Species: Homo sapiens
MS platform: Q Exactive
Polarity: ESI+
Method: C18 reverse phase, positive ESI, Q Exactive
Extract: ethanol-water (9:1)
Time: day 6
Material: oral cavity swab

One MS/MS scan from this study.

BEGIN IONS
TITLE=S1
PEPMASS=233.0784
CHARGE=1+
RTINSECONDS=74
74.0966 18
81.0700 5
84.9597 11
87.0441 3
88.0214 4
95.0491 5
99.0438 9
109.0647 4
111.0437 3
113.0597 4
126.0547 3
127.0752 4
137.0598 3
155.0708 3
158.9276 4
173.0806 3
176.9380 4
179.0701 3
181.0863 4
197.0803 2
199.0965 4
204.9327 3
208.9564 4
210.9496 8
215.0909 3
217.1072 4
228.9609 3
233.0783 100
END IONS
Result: Ion formula probably C11H14NaO4+. This scan alone may not settle the call.
